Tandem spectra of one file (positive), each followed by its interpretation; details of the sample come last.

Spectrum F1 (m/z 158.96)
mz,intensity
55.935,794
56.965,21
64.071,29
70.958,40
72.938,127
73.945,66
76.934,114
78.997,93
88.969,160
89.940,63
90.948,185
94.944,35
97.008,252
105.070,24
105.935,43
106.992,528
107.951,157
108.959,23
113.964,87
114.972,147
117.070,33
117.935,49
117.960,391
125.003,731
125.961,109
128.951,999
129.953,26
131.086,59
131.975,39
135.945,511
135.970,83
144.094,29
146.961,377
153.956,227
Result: Likely inorganic or metal-containing ion. tR 222 s.

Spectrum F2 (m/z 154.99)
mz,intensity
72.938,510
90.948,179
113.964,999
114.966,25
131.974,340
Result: Likely inorganic or metal-containing ion. tR 223 s.

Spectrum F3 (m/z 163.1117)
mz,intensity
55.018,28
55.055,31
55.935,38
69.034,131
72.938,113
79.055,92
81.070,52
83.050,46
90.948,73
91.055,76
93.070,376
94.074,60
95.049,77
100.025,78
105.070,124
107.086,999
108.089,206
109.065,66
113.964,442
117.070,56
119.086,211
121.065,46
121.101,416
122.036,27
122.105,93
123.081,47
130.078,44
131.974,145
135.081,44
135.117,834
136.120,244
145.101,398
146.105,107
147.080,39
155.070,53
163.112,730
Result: Small ions: 145.101 C11H13+, 135.117 C10H15+, 119.086 C9H11+, 117.070 C9H9+, 109.065 C7H9O+, 107.086 C8H11+, 105.070 C8H9+, 95.049 C6H7O+, 93.070 C7H9+, 91.055 C7H7+, 79.055 C6H7+. tR 223 s.

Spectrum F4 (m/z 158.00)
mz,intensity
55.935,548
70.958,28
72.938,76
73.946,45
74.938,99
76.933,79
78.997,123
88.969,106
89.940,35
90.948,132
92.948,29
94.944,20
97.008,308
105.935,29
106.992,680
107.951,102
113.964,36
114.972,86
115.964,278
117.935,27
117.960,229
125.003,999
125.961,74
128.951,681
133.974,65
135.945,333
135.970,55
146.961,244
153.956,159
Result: Likely inorganic or metal-containing ion. tR 224 s.

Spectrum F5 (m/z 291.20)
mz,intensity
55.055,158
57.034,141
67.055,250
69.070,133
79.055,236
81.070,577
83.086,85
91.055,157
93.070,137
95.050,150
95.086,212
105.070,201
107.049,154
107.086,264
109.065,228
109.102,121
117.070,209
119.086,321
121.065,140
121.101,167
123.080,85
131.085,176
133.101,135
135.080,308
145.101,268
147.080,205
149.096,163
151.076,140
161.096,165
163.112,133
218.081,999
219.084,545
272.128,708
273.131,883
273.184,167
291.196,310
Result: Small ions: 91.055 C7H7+, 83.086 C6H11+, 81.070 C6H9+, 79.055 C6H7+, 69.070 C5H9+. Often a marker: 91.055 (benzyl or tropylium); isomers are possible. tR 224 s.

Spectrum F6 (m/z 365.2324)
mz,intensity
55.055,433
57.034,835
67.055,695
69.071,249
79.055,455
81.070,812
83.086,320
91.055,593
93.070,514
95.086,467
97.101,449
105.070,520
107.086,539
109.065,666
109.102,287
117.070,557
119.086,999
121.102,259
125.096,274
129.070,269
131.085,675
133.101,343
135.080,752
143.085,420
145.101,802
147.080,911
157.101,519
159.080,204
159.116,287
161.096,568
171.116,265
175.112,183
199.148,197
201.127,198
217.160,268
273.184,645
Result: Small ions: 159.080 C11H11O+, 157.101 C12H13+, 145.101 C11H13+, 143.085 C11H11+, 135.080 C9H11O+, 133.101 C10H13+, 131.085 C10H11+, 129.070 C10H9+, 125.096 C8H13O+, 119.086 C9H11+, 117.070 C9H9+, 109.102 C8H13+, 109.065 C7H9O+, 107.086 C8H11+, 105.070 C8H9+, 97.101 C7H13+, 95.086 C7H11+, 93.070 C7H9+, 91.055 C7H7+, 83.086 C6H11+, 81.070 C6H9+, 79.055 C6H7+, 67.055 C5H7+. Often a marker: 91.055 (benzyl or tropylium); isomers are possible. tR 225 s.

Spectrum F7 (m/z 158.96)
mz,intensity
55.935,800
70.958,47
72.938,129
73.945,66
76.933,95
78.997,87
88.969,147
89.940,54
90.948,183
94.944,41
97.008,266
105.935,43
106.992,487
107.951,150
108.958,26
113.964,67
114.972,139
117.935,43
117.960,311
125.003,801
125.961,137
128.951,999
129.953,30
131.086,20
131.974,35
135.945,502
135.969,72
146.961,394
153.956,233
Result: Likely inorganic or metal-containing ion. tR 225 s.

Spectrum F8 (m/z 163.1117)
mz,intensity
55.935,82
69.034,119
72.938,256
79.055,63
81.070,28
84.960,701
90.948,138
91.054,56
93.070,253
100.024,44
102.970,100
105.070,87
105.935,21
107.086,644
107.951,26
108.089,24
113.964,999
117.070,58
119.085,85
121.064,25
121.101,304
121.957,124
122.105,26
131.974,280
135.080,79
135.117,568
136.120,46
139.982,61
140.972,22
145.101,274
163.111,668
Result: Small ions: 145.101 C11H13+, 135.117 C10H15+, 135.080 C9H11O+, 119.085 C9H11+, 117.070 C9H9+, 107.086 C8H11+, 105.070 C8H9+, 93.070 C7H9+, 91.054 C7H7+, 79.055 C6H7+, 69.034 C4H5O+. tR 226 s.

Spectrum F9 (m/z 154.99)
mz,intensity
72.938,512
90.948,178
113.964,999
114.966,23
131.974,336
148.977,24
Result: Likely inorganic or metal-containing ion. tR 226 s.

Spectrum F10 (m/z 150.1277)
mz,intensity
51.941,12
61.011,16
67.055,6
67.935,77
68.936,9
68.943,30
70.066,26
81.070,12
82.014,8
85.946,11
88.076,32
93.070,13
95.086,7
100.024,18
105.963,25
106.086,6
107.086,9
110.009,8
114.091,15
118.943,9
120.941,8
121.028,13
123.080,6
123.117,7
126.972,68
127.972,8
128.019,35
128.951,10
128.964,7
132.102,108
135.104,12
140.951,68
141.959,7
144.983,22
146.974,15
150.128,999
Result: Small ions: 123.117 C9H15+, 107.086 C8H11+, 95.086 C7H11+, 93.070 C7H9+, 81.070 C6H9+, 70.066 C4H8N+, 67.055 C5H7+. Often a marker: 70.066 (proline immonium); isomers are possible. tR 226 s.

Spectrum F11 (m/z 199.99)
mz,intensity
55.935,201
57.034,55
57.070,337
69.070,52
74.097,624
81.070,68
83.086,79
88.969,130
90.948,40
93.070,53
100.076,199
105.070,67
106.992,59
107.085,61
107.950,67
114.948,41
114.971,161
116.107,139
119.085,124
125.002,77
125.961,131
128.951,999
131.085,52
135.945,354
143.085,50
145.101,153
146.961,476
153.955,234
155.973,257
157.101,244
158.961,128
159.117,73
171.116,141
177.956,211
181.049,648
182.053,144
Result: Reads as iron adduct ion (FeC4H13O3Cl+). tR 227 s.

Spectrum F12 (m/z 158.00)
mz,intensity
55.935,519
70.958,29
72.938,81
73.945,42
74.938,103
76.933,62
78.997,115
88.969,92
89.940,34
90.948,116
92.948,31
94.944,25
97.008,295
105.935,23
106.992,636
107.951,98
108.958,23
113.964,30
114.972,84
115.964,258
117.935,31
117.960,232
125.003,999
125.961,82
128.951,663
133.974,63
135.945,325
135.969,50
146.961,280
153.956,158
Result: Likely inorganic or metal-containing ion. tR 227 s.

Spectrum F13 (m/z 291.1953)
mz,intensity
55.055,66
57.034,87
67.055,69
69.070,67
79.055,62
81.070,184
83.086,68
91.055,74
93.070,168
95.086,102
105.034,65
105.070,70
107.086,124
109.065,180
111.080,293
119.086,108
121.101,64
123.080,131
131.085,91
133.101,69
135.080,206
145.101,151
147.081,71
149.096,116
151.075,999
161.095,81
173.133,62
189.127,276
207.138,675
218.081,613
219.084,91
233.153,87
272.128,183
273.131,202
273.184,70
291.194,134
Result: Small ions: 173.133 C13H17+, 145.101 C11H13+, 135.080 C9H11O+, 133.101 C10H13+, 131.085 C10H11+, 123.080 C8H11O+, 119.086 C9H11+, 111.080 C7H11O+, 109.065 C7H9O+, 107.086 C8H11+, 105.070 C8H9+, 95.086 C7H11+, 93.070 C7H9+, 91.055 C7H7+, 83.086 C6H11+, 81.070 C6H9+, 79.055 C6H7+, 69.070 C5H9+, 67.055 C5H7+. tR 227 s.

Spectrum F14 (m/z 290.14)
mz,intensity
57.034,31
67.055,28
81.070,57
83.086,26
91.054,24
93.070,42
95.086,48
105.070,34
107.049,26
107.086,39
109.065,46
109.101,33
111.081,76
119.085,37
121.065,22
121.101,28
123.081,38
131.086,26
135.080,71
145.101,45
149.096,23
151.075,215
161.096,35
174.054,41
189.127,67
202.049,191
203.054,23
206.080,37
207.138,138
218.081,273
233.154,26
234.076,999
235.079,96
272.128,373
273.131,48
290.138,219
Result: Small ions: 135.080 C9H11O+, 111.081 C7H11O+, 81.070 C6H9+. tR 228 s.

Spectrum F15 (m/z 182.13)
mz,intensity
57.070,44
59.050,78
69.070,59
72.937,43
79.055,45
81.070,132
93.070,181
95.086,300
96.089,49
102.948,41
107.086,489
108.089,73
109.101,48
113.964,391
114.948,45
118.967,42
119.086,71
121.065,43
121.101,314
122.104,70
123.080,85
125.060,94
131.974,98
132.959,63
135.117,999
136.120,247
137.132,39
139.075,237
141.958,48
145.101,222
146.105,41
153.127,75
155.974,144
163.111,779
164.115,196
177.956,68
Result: Small ions: 153.127 C10H17O+, 135.117 C10H15+, 125.060 C7H9O2+, 123.080 C8H11O+, 107.086 C8H11+, 95.086 C7H11+, 93.070 C7H9+, 81.070 C6H9+, 69.070 C5H9+. tR 228 s.

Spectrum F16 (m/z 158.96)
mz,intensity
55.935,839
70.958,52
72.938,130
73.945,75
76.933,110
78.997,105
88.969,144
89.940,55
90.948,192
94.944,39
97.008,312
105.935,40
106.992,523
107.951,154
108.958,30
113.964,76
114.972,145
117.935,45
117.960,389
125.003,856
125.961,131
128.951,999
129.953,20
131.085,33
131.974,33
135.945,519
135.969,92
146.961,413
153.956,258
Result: Likely inorganic or metal-containing ion. tR 229 s.

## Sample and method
Organism: Euphorbiaceae
Acquired on: Q-Exactive Plus
Study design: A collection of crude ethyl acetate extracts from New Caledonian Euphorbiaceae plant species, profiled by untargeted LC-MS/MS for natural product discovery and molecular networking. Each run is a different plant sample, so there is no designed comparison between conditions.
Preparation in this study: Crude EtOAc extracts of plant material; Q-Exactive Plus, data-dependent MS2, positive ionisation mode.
Method: Q-Exactive Plus, ddMS2, positive mode
Setting: New Caledonia
Material: plant crude extract
Extract: ethyl acetate
Title: New Caledonian Euphorbiaceae part1
